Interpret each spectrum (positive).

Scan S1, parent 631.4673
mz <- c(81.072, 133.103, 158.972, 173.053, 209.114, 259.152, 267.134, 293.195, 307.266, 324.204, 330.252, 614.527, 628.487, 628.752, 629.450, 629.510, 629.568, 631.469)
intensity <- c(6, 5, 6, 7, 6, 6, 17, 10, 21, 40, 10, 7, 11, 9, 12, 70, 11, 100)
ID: Ion formula probably C40H64NaO4+. Another ion of the same compound would help confirm this. It comes off at 13.6 min.

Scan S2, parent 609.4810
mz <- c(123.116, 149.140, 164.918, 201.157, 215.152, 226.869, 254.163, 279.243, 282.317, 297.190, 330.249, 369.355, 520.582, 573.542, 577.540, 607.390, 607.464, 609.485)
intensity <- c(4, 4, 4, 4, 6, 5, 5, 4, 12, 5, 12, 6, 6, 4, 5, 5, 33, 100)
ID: By mass alone: 149.140 C5H17N4O+. It comes off at 13.6 min.

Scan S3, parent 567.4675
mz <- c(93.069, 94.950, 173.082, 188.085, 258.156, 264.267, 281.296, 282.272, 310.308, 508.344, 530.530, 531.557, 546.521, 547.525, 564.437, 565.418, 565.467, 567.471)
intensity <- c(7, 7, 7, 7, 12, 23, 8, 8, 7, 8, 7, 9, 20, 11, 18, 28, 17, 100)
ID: By mass alone: 173.082 C9H9N4+, 93.069 C7H9+. It comes off at 13.9 min.

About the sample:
Species: Mus musculus
Acquired on: maXis
Study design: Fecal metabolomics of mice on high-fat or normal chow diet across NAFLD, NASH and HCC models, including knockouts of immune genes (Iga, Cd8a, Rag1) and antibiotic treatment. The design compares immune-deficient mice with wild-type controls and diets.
Run details: strain: FVB; extract: ethanol-water (9:1); genotype: Cd8a knockout; antibiotics: none; material: feces; health: FVB NASH driven HCC, CD8ko; method: reverse phase C18, ESI positive, maXis Impact HD; time: 4 months; treatment: high-fat diet
Dataset: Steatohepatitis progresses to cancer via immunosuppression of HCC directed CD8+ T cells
